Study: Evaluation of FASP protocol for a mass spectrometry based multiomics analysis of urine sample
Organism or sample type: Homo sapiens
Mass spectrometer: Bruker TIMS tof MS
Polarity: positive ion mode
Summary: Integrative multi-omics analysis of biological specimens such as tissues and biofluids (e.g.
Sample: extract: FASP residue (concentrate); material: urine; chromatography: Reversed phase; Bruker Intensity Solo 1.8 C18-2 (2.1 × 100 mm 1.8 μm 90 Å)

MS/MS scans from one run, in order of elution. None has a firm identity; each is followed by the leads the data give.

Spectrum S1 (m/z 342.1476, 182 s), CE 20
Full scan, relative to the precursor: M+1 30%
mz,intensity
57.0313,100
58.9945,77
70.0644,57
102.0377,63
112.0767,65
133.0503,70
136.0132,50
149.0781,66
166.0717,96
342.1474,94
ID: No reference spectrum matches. No formula scored well. Low-mass fragments fit 133.0503 C6H5N4+, 70.0644 C4H8N+.

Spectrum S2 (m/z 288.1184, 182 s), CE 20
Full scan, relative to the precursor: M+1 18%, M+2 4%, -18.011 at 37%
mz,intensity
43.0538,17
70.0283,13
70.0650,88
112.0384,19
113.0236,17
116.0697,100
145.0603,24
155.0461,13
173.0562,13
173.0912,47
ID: Best ion formula, uncertain: C11H18N3O6+. Confidence 0.57.
Candidates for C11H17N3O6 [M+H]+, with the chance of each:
  Asp-Gly-Pro, NC(CC(=O)O)C(=O)NCC(=O)N1CCCC1C(=O)O, p=0.37
  none of these, p=0.63
Assigned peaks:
  m/z 43.0538 C3H7+
  m/z 70.0283 C3H4NO+
  m/z 70.0650 C4H8N+
  m/z 112.0384 C5H6NO2+
  m/z 113.0236 C5H5O3+
  m/z 116.0697 C5H10NO2+
  m/z 145.0603 C5H9N2O3+
  m/z 173.0912 C7H13N2O3+

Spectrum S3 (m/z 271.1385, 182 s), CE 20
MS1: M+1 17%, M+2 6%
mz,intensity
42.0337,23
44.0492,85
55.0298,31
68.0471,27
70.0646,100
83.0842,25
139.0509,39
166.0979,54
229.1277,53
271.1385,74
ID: Best ion formula, uncertain: C11H19N4O4+. A better scan would help confirm this. Confidence 0.75.
Assigned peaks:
  m/z 42.0337 C2H4N+
  m/z 44.0492 C2H6N+
  m/z 55.0298 C2H3N2+
  m/z 70.0646 C4H8N+
  m/z 229.1277 C9H17N4O3+ (C2H2O lost)
  m/z 271.1385 C11H19N4O4+ precursor

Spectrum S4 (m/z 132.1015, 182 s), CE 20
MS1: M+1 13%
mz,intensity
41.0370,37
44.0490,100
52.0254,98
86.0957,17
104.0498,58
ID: Likely formula C6H13NO2 ([M+H]+, ion C6H14NO2+). Much of the strong signal is not assigned to this ion.

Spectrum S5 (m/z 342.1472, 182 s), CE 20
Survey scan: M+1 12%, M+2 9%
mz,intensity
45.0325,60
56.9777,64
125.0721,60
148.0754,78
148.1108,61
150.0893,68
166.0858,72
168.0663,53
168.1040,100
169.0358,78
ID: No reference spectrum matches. No formula scored well. Low-mass fragments fit 166.0858 C9H12NO2+.

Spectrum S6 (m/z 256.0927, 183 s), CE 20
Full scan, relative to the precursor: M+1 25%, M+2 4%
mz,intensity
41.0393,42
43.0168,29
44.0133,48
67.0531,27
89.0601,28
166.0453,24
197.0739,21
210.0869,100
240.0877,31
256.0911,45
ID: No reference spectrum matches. No formula scored well. Losses from the precursor: CH2O2 to 210.0869.

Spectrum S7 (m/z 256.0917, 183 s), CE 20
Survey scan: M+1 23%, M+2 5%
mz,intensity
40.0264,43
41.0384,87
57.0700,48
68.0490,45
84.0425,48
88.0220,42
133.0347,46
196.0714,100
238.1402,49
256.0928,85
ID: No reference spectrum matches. No formula scored well. Losses from the precursor: C2H4O2 to 196.0714. Low-mass fragments fit 68.0490 C4H6N+, 57.0700 C4H9+, 41.0384 C3H5+.

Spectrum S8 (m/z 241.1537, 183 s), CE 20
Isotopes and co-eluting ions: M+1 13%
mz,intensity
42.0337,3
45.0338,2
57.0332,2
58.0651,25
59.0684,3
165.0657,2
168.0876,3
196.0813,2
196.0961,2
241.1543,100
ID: Best ion formula, uncertain: C12H21N2O3+. Confidence 0.79.
Assigned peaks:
  m/z 42.0337 C2H4N+
  m/z 45.0338 C2H5O+
  m/z 57.0332 C3H5O+
  m/z 58.0651 C3H8N+
  m/z 196.0961 C10H14NO3+ (C2H7N lost)
  m/z 241.1543 C12H21N2O3+ precursor

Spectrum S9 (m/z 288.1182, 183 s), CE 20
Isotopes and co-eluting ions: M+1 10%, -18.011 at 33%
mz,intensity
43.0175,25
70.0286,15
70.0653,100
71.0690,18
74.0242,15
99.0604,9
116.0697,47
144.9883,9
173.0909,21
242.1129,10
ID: Likely formula C11H17N3O6 ([M+H]+, ion C11H18N3O6+). Confidence 0.85.
Candidates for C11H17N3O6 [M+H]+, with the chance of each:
  Asp-Gly-Pro, NC(CC(=O)O)C(=O)NCC(=O)N1CCCC1C(=O)O, p=0.08
  NC(CC(=O)NCC(=O)N1CCCC1C(=O)O)C(=O)O (in silico), p=0.04
  none of these, p=0.88
Assigned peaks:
  m/z 43.0175 C2H3O+
  m/z 70.0286 C3H4NO+
  m/z 70.0653 C4H8N+
  m/z 74.0242 C2H4NO2+
  m/z 116.0697 C5H10NO2+
  m/z 144.9883 C3HN2O5+
  m/z 173.0909 C7H13N2O3+
  m/z 242.1129 C10H16N3O4+ (CH2O2 lost)

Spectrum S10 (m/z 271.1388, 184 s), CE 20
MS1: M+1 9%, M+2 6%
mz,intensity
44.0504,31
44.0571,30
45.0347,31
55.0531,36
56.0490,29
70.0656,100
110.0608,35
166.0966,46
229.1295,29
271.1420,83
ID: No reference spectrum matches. No formula scored well. Losses from the precursor: C2H2O to 229.1295. Low-mass fragments fit 166.0966 C8H12N3O+, 56.0490 C3H6N+.

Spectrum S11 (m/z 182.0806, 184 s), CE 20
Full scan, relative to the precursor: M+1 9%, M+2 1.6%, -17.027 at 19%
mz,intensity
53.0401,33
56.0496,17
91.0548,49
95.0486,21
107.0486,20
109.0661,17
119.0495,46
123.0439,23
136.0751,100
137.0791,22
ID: Likely formula C9H11NO3 ([M+H]+, ion C9H12NO3+). Likely class: Carboxylic acids and derivatives. A better scan would help confirm this. Confidence 0.93.
Candidates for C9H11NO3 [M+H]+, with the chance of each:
  Tyrosine, NC(Cc1ccc(O)cc1)C(=O)O, p=0.33
  none of these, p=0.67
Assigned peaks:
  m/z 56.0496 C3H6N+
  m/z 91.0548 C7H7+ (C2H5NO3 lost)
  m/z 95.0486 C6H7O+ (C3H5NO2 lost)
  m/z 107.0486 C7H7O+ (C2H5NO2 lost)
  m/z 119.0495 C8H7O+ (CH5NO2 lost)
  m/z 123.0439 C7H7O2+ (C2H5NO lost)
  m/z 136.0751 C8H10NO+ (CH2O2 lost)

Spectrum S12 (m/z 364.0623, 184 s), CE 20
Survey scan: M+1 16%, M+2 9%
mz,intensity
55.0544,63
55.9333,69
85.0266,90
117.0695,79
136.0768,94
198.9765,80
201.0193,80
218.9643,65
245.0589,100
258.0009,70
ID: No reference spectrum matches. No formula scored well. Low-mass fragments fit 117.0695 C9H9+, 55.0544 C4H7+.

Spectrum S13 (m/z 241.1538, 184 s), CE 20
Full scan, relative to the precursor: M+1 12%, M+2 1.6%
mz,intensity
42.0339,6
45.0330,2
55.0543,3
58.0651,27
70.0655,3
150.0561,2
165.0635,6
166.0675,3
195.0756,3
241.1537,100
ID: Best ion formula, uncertain: C12H21N2O3+. Confidence 0.59.
Assigned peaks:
  m/z 42.0339 C2H4N+
  m/z 45.0330 C2H5O+
  m/z 55.0543 C4H7+
  m/z 58.0651 C3H8N+
  m/z 70.0655 C4H8N+
  m/z 241.1537 C12H21N2O3+ precursor

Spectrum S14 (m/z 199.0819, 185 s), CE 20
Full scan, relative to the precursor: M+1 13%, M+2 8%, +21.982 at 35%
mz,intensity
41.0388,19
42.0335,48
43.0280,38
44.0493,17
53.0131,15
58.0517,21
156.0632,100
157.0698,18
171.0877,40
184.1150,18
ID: Best ion formula, uncertain: C7H11N4O3+. Confidence 0.58.
Assigned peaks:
  m/z 41.0388 C3H5+
  m/z 42.0335 C2H4N+
  m/z 44.0493 C2H6N+
  m/z 53.0131 C2HN2+
  m/z 156.0632 C5H8N4O2+•
  m/z 171.0877 C6H11N4O2+ (CO lost)

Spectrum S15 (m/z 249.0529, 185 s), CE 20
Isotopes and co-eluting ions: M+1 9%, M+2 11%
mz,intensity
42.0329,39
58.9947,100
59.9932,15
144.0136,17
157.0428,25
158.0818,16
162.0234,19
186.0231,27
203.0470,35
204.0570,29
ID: Best ion formula, uncertain: C8H13N2O5S+. Likely class: Carboxylic acids and derivatives. Confidence 0.58.
Assigned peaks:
  m/z 42.0329 C2H4N+
  m/z 58.9947 C2H3S+
  m/z 157.0428 C6H9N2OS+ (C2H4O4 lost)
  m/z 203.0470 C7H11N2O3S+ (CH2O2 lost)

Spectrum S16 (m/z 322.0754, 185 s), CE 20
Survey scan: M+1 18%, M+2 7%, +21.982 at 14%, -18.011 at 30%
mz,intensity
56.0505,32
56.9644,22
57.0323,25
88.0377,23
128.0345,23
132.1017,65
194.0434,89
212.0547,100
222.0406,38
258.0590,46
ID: Best ion formula, uncertain: C11H16NO10+. Confidence 0.83.
Candidates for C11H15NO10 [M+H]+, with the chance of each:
  O=C(O)CCC(NC(=O)C(O)(CC(=O)O)CC(=O)O)C(=O)O, p=0.10
  O=C(O)CCC(NC(C(=O)O)C(CC(=O)O)C(=O)O)C(=O)O (in silico), p=0.04
  none of these, p=0.86
Assigned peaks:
  m/z 57.0323 C3H5O+
  m/z 128.0345 C5H6NO3+
  m/z 194.0434 C9H8NO4+
  m/z 212.0547 C9H10NO5+
  m/z 258.0590 C10H12NO7+ (CH2O2 + H2O lost)

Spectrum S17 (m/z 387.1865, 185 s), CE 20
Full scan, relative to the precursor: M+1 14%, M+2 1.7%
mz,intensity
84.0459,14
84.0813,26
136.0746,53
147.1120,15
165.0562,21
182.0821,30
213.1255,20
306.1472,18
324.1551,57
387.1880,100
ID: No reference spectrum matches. No formula scored well. Low-mass fragments fit 147.1120 C6H15N2O2+.

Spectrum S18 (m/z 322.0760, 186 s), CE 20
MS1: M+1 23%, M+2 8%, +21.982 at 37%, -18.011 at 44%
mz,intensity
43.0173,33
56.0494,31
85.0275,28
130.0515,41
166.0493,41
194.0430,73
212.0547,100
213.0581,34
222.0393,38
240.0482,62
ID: Best ion formula, uncertain: C11H16NO10+. A better scan would help confirm this. Confidence 0.72.
Assigned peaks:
  m/z 43.0173 C2H3O+
  m/z 56.0494 C3H6N+
  m/z 85.0275 C4H5O2+
  m/z 166.0493 C8H8NO3+
  m/z 194.0430 C9H8NO4+
  m/z 212.0547 C9H10NO5+
  m/z 222.0393 C10H8NO5+

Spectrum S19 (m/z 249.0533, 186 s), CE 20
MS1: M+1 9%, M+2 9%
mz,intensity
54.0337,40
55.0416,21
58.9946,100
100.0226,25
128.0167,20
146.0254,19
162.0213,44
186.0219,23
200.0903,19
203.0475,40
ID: Best ion formula, uncertain: C8H13N2O5S+. Likely class: Carboxylic acids and derivatives. Confidence 0.59.
Candidates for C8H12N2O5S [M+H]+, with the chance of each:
  CC1(C(=O)O)NC(C(=O)NCC(=O)O)CS1 (in silico), p=0.11
  none of these, p=0.89
Assigned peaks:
  m/z 54.0337 C3H4N+
  m/z 58.9946 C2H3S+
  m/z 128.0167 C5H6NOS+
  m/z 162.0213 C5H8NO3S+ (C3H5NO2 lost)
  m/z 186.0219 C7H8NO3S+ (CH5NO2 lost)
  m/z 203.0475 C7H11N2O3S+ (CH2O2 lost)

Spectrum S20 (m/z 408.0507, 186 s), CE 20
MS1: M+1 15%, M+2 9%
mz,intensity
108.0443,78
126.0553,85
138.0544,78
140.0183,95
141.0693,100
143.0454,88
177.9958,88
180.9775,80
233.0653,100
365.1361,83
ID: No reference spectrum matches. No formula scored well. Low-mass fragments fit 141.0693 C11H9+, 138.0544 C7H8NO2+, 108.0443 C6H6NO+.

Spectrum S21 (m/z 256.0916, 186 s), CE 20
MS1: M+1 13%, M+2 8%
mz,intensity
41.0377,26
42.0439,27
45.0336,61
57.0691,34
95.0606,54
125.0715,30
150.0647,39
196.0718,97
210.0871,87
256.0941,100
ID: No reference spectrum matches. Candidate ion formulas, none certain: C10H14N3O5+ (52% of fragment height). If right, neutral C10H13N3O5, [M+H]+. Under C10H14N3O5+: main product ions: 210.0871 C9H12N3O3+, 196.0718 C8H10N3O3+, 150.0647 C7H8N3O+, 95.0606 C5H7N2+, 57.0691 C4H9+, 45.0336 C2H5O+, 41.0377 C3H5+. Losses from the precursor: CH2O2 to 210.0871, C2H4O2 to 196.0718.

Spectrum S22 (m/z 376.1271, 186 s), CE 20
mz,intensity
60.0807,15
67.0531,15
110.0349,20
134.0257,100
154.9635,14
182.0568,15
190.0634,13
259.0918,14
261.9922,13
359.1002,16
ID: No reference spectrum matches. No formula scored well. Losses from the precursor: NH3 to 359.1002. Low-mass fragments fit 60.0807 C3H10N+.

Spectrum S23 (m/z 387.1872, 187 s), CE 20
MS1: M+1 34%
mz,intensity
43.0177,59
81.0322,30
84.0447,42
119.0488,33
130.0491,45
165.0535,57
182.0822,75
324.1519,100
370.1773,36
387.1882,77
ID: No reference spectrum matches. No formula scored well. Low-mass fragments fit 130.0491 C5H8NO3+, 43.0177 C2H3O+.

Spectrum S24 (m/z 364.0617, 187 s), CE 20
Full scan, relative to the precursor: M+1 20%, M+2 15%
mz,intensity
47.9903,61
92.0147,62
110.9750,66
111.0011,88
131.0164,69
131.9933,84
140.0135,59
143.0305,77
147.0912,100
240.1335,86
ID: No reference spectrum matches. No formula scored well. Low-mass fragments fit 147.0912 C9H11N2+.

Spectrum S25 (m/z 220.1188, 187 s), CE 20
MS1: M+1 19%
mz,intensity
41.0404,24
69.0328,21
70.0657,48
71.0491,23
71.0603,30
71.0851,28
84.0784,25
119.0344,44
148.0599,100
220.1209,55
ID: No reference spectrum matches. No formula scored well. Low-mass fragments fit 148.0599 C5H10NO4+, 119.0344 C5H3N4+, 71.0851 C5H11+, 71.0603 C3H7N2+, 71.0491 C4H7O+.

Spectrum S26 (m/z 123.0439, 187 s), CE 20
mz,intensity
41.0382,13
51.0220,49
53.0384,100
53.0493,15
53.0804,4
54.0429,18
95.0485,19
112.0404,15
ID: Likely formula C7H6O2 ([M+H]+, ion C7H7O2+). Confidence 0.75.
Candidates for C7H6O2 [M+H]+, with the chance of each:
  4-hydroxybenzaldehyde, O=Cc1ccc(O)cc1, p=0.14
  3-Hydroxybenzaldehyde, O=Cc1cccc(O)c1, p=0.04
  2-Hydroxybenzaldehyde, O=Cc1ccccc1O, p=0.04
  none of these, p=0.78
Assigned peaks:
  m/z 41.0382 C3H5+ (C4H2O2 lost)
  m/z 51.0220 C4H3+ (C3H4O2 lost)
  m/z 53.0384 C4H5+ (C3H2O2 lost)
  m/z 95.0485 C6H7O+ (CO lost)

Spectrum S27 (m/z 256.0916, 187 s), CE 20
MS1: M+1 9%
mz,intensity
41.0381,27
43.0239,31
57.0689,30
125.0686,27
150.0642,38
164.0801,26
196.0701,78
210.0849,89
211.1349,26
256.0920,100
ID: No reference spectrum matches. No formula scored well. Losses from the precursor: C2H4O2 to 196.0701. Low-mass fragments fit 41.0381 C3H5+.

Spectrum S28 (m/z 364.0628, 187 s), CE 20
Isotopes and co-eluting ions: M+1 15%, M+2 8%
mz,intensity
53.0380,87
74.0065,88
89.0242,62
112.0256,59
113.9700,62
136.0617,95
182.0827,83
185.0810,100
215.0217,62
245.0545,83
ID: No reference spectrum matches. No formula scored well. Low-mass fragments fit 53.0380 C4H5+.

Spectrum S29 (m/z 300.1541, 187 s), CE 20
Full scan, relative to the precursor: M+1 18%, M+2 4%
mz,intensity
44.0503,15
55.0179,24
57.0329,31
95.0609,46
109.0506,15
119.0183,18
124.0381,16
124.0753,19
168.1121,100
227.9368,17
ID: Likely formula C13H21N3O5 ([M+H]+, ion C13H22N3O5+). A better scan would help confirm this. Confidence 0.77.
Candidates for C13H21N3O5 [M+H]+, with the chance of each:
  CCC(=O)NCCc1cn(C2OC(CO)C(O)C2O)cn1, p=0.30
  none of these, p=0.70
Assigned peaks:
  m/z 55.0179 C3H3O+
  m/z 57.0329 C3H5O+
  m/z 95.0609 C5H7N2+
  m/z 124.0381 C6H6NO2+
  m/z 124.0753 C7H10NO+
  m/z 168.1121 C8H14N3O+

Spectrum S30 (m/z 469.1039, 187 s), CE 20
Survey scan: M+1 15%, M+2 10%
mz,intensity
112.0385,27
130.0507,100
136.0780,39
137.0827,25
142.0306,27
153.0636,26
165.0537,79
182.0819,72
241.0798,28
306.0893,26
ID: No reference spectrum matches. No formula scored well. Low-mass fragments fit 112.0385 C5H6NO2+.

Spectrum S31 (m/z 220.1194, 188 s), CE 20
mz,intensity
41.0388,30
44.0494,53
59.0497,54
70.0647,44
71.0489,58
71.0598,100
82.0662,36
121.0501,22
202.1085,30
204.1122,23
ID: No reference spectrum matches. No formula scored well. Losses from the precursor: H2O to 202.1085. Low-mass fragments fit 121.0501 C5H5N4+, 71.0598 C3H7N2+, 71.0489 C4H7O+, 70.0647 C4H8N+, 44.0494 C2H6N+, 41.0388 C3H5+.

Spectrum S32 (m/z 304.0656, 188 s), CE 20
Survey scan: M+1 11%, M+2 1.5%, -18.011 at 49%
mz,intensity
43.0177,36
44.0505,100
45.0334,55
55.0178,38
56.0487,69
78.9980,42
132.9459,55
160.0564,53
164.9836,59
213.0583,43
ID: Best ion formula, uncertain: C11H14NO9+. A better scan would help confirm this.

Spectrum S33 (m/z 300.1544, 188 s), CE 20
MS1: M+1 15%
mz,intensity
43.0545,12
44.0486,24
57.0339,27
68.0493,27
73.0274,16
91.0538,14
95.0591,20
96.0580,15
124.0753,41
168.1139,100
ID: Likely formula C13H21N3O5 ([M+H]+, ion C13H22N3O5+). A better scan would help confirm this. Confidence 0.77.
Candidates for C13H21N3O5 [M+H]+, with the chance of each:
  CCC(=O)NCCc1cn(C2OC(CO)C(O)C2O)cn1, p=0.30
  none of these, p=0.70
Assigned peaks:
  m/z 43.0545 C3H7+
  m/z 44.0486 C2H6N+
  m/z 57.0339 C3H5O+
  m/z 68.0493 C4H6N+
  m/z 73.0274 C3H5O2+
  m/z 91.0538 C7H7+
  m/z 95.0591 C5H7N2+
  m/z 124.0753 C7H10NO+

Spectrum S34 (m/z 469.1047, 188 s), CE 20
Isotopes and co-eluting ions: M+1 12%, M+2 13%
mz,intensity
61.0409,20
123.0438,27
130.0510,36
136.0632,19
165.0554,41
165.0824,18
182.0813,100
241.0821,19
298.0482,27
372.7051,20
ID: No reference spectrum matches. No formula scored well. Low-mass fragments fit 123.0438 C7H7O2+.
